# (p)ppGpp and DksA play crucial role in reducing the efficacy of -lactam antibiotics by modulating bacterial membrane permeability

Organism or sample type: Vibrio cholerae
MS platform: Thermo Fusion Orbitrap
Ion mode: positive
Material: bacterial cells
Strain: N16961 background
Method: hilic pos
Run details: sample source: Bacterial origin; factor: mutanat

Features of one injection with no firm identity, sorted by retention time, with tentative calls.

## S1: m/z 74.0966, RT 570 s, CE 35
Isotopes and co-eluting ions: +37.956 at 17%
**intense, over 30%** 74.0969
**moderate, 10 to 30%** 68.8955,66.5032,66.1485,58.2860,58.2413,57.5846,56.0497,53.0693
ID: Ion formula probably C4H12N+.

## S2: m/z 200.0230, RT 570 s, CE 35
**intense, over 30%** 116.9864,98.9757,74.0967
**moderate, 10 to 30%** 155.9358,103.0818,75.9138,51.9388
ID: Likely inorganic or metal-containing ion. This scan alone may not settle the call. (p = 0.78)

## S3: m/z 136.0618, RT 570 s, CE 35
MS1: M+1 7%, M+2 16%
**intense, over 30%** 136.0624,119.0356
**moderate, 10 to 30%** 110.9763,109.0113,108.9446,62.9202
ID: Composition C5H6N5+; not identified further.

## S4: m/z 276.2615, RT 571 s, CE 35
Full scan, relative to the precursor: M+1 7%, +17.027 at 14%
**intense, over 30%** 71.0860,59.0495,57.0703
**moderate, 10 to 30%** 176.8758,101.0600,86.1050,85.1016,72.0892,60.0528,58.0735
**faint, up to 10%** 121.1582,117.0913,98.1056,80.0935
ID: C16H35O3+; most likely C16H34O3 as [M+H]+. No structure assigned. What was isolated is the M+1 isotope of that ion. (p = 0.92)

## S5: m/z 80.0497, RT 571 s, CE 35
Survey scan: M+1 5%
**intense, over 30%** 80.0499 [C5H6N+ (precursor)]
**faint, up to 10%** 65.9077,65.3399,53.5534,53.0389 [C4H5+ (loss of HCN)]
ID: Composition C5H6N+; not identified further. This scan alone may not settle the call. (p = 0.98)

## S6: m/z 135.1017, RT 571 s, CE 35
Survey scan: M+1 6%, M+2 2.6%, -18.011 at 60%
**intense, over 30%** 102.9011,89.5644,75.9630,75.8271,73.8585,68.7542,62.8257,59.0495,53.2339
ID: C6H15O3+; most likely C6H14O3 as [M+H]+. No structure assigned. Some main peaks are unassigned, so the spectrum may be mixed.

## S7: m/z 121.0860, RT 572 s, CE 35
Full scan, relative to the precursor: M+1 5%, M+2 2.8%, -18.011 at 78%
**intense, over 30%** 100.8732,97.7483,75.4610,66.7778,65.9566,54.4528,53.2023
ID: Ion formula probably C5H13O3+. This scan alone may not settle the call. Some main peaks are unassigned, so the spectrum may be mixed.

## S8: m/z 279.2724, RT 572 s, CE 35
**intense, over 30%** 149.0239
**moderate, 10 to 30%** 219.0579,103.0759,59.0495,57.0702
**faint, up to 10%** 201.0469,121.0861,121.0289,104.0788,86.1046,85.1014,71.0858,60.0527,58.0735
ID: Composition C15H36NO3+; not identified further. What was isolated is the M+1 isotope of that ion. The spectrum may be mixed.

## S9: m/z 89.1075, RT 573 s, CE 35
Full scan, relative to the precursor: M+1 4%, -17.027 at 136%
**intense, over 30%** 72.0812 [C4H10N+ (loss of NH3)]
ID: C4H13N2+; most likely C4H12N2 as [M+H]+. No structure assigned. Likely class: Organonitrogen compounds. This scan alone may not settle the call. (p = 0.80).
Ranked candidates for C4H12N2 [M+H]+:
- Putrescine, NCCCCN 0.30
- 1,1-Dimethylethylenediamine, CN(C)CCN 0.04
- N-Ethylethylenediamine, CCNCCN 0.04
- not listed 0.62

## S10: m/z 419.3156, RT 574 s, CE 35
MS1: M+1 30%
**intense, over 30%** 149.0240 [C8H5O3+],85.1017 [C6H13+],71.0859 [C5H11+]
**moderate, 10 to 30%** 112.8963,57.0701 [C4H9+]
**faint, up to 10%** 400.2221,390.7400,273.0113,236.9332,196.8930,159.9842,139.8775,83.9459,62.8966
ID: C26H43O4+; most likely C26H42O4 as [M+H]+. No structure assigned. Likely class: Benzene and substituted derivatives. This scan alone may not settle the call. (p = 0.93).
Ranked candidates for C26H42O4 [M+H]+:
- Diisononyl phthalate, CC(C)CCCCCCOC(=O)c1ccccc1C(=O)OCCCCCCC(C)C 0.30
- Bis(3,5,5-trimethylhexyl) phthalate, CC(CCOC(=O)c1ccccc1C(=O)OCCC(C)CC(C)(C)C)CC(C)(C)C 0.06
- Dinonyl phthalate, CCCCCCCCCOC(=O)c1ccccc1C(=O)OCCCCCCCCC 0.03
- Octyl decyl phthalate, CCCCCCCCCCOC(=O)c1ccccc1C(=O)OCCCCCCCC 0.03
- not listed 0.58

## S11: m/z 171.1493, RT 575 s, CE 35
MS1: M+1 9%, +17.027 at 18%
**intense, over 30%** 171.1497 [C9H19N2O+ (precursor)],89.0712 [C3H9N2O+ (loss of C6H10)],72.0448 [C3H6NO+ (loss of C6H13N)],55.0545 [C4H7+ (loss of C5H12N2O)]
**moderate, 10 to 30%** 112.8961,94.9299,90.0542,87.1129,83.0858 [C6H11+ (loss of C3H8N2O)],82.9224,51.0500
ID: [M+H]+ of C9H18N2O; best candidate, uncertain: 3-Cyclohexyl-1,1-dimethylurea, CN(C)C(=O)NC1CCCCC1. (p = 0.59).
Ranked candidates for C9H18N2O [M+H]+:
- 3-Cyclohexyl-1,1-dimethylurea, CN(C)C(=O)NC1CCCCC1 0.59
- N,N,4,4,6-pentamethyl-5,6-dihydro-1,3-oxazin-2-amine, CC1CC(C)(C)N=C(N(C)C)O1 0.05
- not listed 0.36

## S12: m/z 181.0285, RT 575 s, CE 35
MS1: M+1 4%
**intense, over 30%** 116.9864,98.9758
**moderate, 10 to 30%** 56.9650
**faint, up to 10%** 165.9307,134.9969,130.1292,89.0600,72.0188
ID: Likely inorganic or metal-containing ion. (p = 0.80)

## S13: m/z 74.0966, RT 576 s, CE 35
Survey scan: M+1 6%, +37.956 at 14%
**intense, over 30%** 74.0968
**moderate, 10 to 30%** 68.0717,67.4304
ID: Ion formula probably C4H12N+. This scan alone may not settle the call.

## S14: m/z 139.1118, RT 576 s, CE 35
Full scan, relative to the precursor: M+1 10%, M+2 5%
**intense, over 30%** 139.1125 [C9H15O+ (precursor)],121.0401,69.0339 [C4H5O+ (loss of C5H10)]
**moderate, 10 to 30%** 100.9248,69.0356,62.9059,55.0179 [C3H3O+ (loss of C6H12)]
ID: C9H15O+; most likely C9H14O as [M+H]+. No structure assigned. (p = 0.74).
Ranked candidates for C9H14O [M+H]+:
- Isophorone, CC1=CC(=O)CC(C)(C)C1 0.35
- Nona-2,5-dien-4-one, CC=CC(=O)C=CCCC 0.04
- not listed 0.61

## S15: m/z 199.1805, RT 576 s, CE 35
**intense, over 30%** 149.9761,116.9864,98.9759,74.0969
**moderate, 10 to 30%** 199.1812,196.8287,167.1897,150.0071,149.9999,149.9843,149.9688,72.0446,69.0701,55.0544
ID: C11H23N2O+; most likely C11H22N2O as [M+H]+. No structure assigned. Some main peaks are unassigned, so the spectrum may be mixed. The spectrum may be mixed.

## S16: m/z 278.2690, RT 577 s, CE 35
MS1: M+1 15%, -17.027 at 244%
**intense, over 30%** 103.0759 [C5H11O2+ (loss of C10H25NO)],71.0860 [C5H11+],59.0495 [C3H7O+],57.0703 [C4H9+]
**moderate, 10 to 30%** 121.0865 [C5H13O3+ (loss of C10H23N)],85.1016 [C6H13+ (loss of C9H23NO3)]
**faint, up to 10%** 219.0576,149.0238
ID: [M+NH4]+ of C15H32O3; a weak lead is 1-[2-(2-methoxyethoxy)ethoxy]decane, CCCCCCCCCCOCCOCCOC or something close to it. Likely class: Organooxygen compounds. (p = 0.52).
Ranked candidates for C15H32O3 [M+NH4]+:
- 1-[2-(2-methoxyethoxy)ethoxy]decane, CCCCCCCCCCOCCOCCOC 0.52
- 2-(1-decoxypropan-2-yloxy)ethanol, CCCCCCCCCCOCC(C)OCCO 0.04
- not listed 0.44

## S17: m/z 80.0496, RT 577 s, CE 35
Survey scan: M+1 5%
**intense, over 30%** 80.0499 [C5H6N+ (precursor)]
**faint, up to 10%** 66.2294,53.0390 [C4H5+ (loss of HCN)],50.9004
ID: Composition C5H6N+; not identified further. This scan alone may not settle the call. (p = 0.97)

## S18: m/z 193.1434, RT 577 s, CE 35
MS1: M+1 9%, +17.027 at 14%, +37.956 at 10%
**intense, over 30%** 59.0495 [C3H7O+ (loss of C6H14O3)]
**faint, up to 10%** 183.3410,176.6682,173.5467,119.8997,114.9292,91.6241,90.3003
ID: Composition C9H21O4+; not identified further. (p = 0.97)

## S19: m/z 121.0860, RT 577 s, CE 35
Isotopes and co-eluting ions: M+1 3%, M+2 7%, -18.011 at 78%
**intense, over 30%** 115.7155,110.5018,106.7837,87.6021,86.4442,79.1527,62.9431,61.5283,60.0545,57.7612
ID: Ion formula probably C5H13O3+. This scan alone may not settle the call. Some main peaks are unassigned, so the spectrum may be mixed.

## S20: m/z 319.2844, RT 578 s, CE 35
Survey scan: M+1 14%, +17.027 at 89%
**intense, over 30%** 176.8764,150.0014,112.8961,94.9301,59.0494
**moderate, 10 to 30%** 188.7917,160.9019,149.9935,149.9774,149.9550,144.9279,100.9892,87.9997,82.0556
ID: Ion formula probably C18H39O4+. Another ion of the same compound would help confirm this. Some main peaks are unassigned, so the spectrum may be mixed.

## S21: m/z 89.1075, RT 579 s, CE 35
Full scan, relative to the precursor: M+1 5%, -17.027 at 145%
**intense, over 30%** 72.0812 [C4H10N+ (loss of NH3)]
ID: C4H13N2+; most likely C4H12N2 as [M+H]+. No structure assigned. Likely class: Organonitrogen compounds. This scan alone may not settle the call. (p = 0.80).
Ranked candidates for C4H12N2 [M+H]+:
- Putrescine, NCCCCN 0.33
- butane-1,3-diamine, CC(N)CCN 0.04
- N-Ethylethylenediamine, CCNCCN 0.04
- not listed 0.59

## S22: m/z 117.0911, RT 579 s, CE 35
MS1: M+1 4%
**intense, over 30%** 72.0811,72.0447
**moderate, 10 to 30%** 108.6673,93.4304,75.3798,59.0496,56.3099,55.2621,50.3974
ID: C6H13O2+; most likely C6H12O2 as [M+H]+. No structure assigned. Some main peaks are unassigned, so the spectrum may be mixed.

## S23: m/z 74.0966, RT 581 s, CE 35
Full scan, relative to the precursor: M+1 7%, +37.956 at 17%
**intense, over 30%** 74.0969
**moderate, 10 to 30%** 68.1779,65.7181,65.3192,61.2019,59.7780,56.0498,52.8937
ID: Composition C4H12N+; not identified further. This scan alone may not settle the call.

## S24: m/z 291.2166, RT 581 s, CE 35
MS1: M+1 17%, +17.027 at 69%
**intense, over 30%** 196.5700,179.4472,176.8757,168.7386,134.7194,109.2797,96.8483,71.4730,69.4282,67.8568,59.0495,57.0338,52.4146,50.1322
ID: Ion formula probably C15H31O5+. Some main peaks are unassigned, so the spectrum may be mixed.

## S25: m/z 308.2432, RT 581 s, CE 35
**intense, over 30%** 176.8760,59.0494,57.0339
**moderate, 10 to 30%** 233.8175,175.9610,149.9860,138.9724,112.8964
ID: Composition C15H34NO5+; not identified further. Another ion of the same compound would help confirm this. Some main peaks are unassigned, so the spectrum may be mixed. The spectrum may be mixed.

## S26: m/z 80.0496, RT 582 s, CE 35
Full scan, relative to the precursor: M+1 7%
**intense, over 30%** 80.0499 [C5H6N+ (precursor)]
**faint, up to 10%** 66.6110,63.9981,53.0390 [C4H5+ (loss of HCN)],51.1899
ID: Composition C5H6N+; not identified further. (p = 1.00)

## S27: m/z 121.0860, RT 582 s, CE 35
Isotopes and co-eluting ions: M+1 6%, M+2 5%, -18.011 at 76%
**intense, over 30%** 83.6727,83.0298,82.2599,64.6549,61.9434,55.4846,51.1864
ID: Composition C5H13O3+; not identified further. This scan alone may not settle the call. Some main peaks are unassigned, so the spectrum may be mixed.

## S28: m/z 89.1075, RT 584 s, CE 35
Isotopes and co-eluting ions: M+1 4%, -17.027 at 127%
**intense, over 30%** 72.0812 [C4H10N+ (loss of NH3)]
ID: C4H13N2+; most likely C4H12N2 as [M+H]+. No structure assigned. Likely class: Organonitrogen compounds. (p = 0.86).
Ranked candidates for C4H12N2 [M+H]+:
- Putrescine, NCCCCN 0.37
- 1,1-Dimethylethylenediamine, CN(C)CCN 0.04
- N-Ethylethylenediamine, CCNCCN 0.03
- not listed 0.56

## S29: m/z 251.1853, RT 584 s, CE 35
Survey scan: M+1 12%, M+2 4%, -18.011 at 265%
**intense, over 30%** 59.0496 [C3H7O+ (loss of C9H20O4)]
**moderate, 10 to 30%** 176.8757,57.0337 [C3H5O+ (loss of C9H22O4)]
**faint, up to 10%** 202.0543,179.9405,164.8333,117.0912 [C6H13O2+ (loss of C6H14O3)],94.9298,85.9465,78.0438,70.9081
ID: Ion formula probably C12H27O5+. This scan alone may not settle the call. (p = 0.70).
Ranked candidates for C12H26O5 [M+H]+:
- Tetrapropylene glycol, CC(O)COC(C)COC(C)COC(C)CO 0.25
- not listed 0.75
